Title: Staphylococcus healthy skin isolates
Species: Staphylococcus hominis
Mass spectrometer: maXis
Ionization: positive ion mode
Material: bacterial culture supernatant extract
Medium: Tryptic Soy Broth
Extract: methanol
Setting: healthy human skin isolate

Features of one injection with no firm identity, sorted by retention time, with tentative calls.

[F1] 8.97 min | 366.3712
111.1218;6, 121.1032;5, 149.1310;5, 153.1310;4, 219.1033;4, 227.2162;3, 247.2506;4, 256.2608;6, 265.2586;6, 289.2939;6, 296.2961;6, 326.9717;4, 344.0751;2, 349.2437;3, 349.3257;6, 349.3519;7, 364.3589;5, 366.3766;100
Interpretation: Tentative composition C24H48NO+. A better scan would help confirm this.

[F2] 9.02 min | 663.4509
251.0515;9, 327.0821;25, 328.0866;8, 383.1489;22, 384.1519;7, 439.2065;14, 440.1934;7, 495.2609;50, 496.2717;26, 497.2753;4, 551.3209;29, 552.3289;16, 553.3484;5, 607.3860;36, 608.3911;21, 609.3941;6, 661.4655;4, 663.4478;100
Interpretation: Losses from the precursor: C4H8 to 607.3860. Tentatively Tris(2,4-di-tert-butylphenyl)phosphate, CC(C)(C)c1ccc(OP(=O)(Oc2ccc(C(C)(C)C)cc2C(C)(C)C)Oc2ccc(C(C)(C)C)cc2C(C)(C)C)c(C(C)(C)C)c1 or a related isomer (C42H63O4P, [M+H]+). Likely class: Organic phosphoric acids and derivatives. Confidence 0.58.
Possible structures for C42H63O4P [M+H]+ (probability): Tris(2,4-di-tert-butylphenyl)phosphate, CC(C)(C)c1ccc(OP(=O)(Oc2ccc(C(C)(C)C)cc2C(C)(C)C)Oc2ccc(C(C)(C)C)cc2C(C)(C)C)c(C(C)(C)C)c1 (0.43); none of these (0.57)

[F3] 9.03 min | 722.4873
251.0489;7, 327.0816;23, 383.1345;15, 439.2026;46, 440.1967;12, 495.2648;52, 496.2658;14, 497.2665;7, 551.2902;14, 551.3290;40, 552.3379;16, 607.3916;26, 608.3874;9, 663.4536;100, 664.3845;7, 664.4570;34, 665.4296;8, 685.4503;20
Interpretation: Tentative composition C44H69NO5P+. Confidence 0.58.

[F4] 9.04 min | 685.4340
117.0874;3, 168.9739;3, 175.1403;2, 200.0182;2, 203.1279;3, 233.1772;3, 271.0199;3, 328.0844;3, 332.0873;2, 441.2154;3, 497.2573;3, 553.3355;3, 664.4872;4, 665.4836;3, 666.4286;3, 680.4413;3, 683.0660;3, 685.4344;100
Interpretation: Composition C42H63NaO4P+; not identified further. Another ion of the same compound would help confirm this.

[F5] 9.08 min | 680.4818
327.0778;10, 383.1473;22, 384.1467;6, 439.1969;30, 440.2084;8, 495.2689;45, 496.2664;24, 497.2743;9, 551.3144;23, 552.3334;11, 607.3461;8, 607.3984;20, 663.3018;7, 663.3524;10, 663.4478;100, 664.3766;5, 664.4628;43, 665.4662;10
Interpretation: Likely Tris(2,4-di-tert-butylphenyl)phosphate, CC(C)(C)c1ccc(OP(=O)(Oc2ccc(C(C)(C)C)cc2C(C)(C)C)Oc2ccc(C(C)(C)C)cc2C(C)(C)C)c(C(C)(C)C)c1 (C42H63O4P, [M+NH4]+). Likely class: Organic phosphoric acids and derivatives. Confidence 0.79.
Possible structures for C42H63O4P [M+NH4]+ (probability): Tris(2,4-di-tert-butylphenyl)phosphate, CC(C)(C)c1ccc(OP(=O)(Oc2ccc(C(C)(C)C)cc2C(C)(C)C)Oc2ccc(C(C)(C)C)cc2C(C)(C)C)c(C(C)(C)C)c1 (0.79); none of these (0.21)

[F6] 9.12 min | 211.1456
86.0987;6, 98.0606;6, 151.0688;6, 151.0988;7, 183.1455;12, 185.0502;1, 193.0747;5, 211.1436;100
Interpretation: Composition C11H19N2O2+; not identified further. A better scan would help confirm this.

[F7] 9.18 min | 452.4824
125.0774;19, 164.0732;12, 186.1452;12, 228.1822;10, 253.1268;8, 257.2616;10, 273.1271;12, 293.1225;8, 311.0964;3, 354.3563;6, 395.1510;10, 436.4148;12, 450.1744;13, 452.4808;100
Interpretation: Tentative composition C30H62NO+. A better scan would help confirm this.

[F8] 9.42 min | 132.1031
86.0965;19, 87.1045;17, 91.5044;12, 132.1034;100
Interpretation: Tentative composition C6H14NO2+. A better scan would help confirm this. Confidence 0.80.
Possible structures for C6H13NO2 [M+H]+ (probability): Isoleucine, CCC(C)C(N)C(=O)O (0.21); Leucine, CC(C)CC(N)C(=O)O (0.03); none of these (0.76)

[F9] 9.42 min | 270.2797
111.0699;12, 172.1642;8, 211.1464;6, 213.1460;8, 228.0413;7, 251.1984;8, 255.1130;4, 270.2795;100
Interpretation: Tentative composition C17H36NO+. A better scan would help confirm this.

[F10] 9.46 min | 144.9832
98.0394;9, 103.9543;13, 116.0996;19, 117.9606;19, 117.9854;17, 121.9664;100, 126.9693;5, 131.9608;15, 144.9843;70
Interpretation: Tentative composition C5H2N2NaS+. A better scan would help confirm this. Much of the strong signal is not assigned to this ion.

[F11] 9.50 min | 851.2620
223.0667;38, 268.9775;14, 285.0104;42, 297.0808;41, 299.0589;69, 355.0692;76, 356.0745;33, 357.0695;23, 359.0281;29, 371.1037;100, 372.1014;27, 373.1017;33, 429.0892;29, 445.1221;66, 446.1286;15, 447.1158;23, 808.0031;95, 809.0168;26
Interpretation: Reads as siloxane background ion. A better scan would help confirm this. Confidence 0.88.

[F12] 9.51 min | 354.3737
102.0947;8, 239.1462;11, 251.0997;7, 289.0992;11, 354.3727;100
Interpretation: Tentative composition C23H48NO+. A better scan would help confirm this.

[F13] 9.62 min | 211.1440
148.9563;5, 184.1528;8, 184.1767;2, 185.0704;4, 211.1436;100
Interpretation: Tentative composition C11H19N2O2+.

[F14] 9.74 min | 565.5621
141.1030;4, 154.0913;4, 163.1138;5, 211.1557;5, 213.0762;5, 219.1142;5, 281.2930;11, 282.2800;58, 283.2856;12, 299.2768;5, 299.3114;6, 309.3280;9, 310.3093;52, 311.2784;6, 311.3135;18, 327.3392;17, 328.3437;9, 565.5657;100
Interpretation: [M+H]+ of C36H72N2O2; probably N-[2-(hexadecanoylamino)ethyl]octadecanamide, CCCCCCCCCCCCCCCCCC(=O)NCCNC(=O)CCCCCCCCCCCCCCC or a near isomer. Likely class: Fatty Acyls. Confidence 0.75.
Possible structures for C36H72N2O2 [M+H]+ (probability): N-[2-(hexadecanoylamino)ethyl]octadecanamide, CCCCCCCCCCCCCCCCCC(=O)NCCNC(=O)CCCCCCCCCCCCCCC (0.75); none of these (0.25)

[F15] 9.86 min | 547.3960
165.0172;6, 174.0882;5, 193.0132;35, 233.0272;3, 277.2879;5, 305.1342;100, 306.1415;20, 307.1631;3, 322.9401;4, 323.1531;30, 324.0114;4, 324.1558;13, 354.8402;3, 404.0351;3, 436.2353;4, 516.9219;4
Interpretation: Composition C33H55O6+; not identified further. A better scan would help confirm this. Much of the strong signal is not assigned to this ion.

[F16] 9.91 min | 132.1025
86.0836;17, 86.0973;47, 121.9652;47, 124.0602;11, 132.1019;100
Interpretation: Losses from the precursor: CH2O2 to 86.0973. Likely formula C6H13NO2 ([M+H]+, ion C6H14NO2+).

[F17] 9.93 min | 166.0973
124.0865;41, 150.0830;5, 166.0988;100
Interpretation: Losses from the precursor: C2H2O to 124.0865. Likely formula C8H11N3O ([M+H]+, ion C8H12N3O+). Likely class: Organonitrogen compounds. A better scan would help confirm this. Confidence 0.92.

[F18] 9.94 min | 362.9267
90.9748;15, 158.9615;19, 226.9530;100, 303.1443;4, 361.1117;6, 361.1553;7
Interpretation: Reads as inorganic or metal-containing ion. Confidence 0.80.

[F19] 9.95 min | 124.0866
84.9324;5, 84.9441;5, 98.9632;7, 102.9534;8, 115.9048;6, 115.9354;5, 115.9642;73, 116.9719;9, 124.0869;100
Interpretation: Tentative composition C6H10N3+.

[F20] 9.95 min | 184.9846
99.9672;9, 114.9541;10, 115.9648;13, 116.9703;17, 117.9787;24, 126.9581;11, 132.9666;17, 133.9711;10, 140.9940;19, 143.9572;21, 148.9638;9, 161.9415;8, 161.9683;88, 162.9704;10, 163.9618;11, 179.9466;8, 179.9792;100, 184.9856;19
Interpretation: Reads as inorganic or metal-containing ion. Confidence 0.80.

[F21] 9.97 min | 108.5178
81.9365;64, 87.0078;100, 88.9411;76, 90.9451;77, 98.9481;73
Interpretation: Reads as inorganic or metal-containing ion. A better scan would help confirm this. Confidence 0.78.

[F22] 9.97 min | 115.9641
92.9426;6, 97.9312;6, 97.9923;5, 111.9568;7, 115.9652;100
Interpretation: Reads as inorganic or metal-containing ion. A better scan would help confirm this. Confidence 0.75.

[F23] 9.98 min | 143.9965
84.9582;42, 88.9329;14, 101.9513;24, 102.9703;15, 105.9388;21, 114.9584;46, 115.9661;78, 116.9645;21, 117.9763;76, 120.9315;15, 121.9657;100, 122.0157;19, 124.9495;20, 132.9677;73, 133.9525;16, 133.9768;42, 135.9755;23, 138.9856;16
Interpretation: Reads as inorganic or metal-containing ion. A better scan would help confirm this. Confidence 0.78.

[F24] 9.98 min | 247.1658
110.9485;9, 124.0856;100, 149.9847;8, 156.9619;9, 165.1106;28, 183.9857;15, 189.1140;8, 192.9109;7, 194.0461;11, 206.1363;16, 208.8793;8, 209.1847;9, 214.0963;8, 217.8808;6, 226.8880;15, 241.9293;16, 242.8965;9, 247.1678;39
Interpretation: Composition C12H19N6+; not identified further. A better scan would help confirm this. Confidence 0.96.

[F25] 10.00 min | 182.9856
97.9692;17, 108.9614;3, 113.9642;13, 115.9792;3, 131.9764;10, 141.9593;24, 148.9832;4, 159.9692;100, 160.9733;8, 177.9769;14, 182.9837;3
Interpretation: Reads as inorganic or metal-containing ion. Confidence 0.80.

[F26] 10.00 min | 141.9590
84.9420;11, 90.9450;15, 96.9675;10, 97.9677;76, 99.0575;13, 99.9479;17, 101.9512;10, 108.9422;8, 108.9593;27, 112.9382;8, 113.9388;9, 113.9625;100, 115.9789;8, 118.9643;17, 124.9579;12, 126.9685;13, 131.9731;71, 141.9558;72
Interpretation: Reads as inorganic or metal-containing ion. Confidence 0.80.

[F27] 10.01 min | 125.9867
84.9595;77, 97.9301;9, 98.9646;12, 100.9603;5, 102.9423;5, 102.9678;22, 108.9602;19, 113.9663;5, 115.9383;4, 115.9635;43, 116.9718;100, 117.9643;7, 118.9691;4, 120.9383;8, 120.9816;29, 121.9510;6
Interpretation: Reads as inorganic or metal-containing ion. Confidence 0.80.
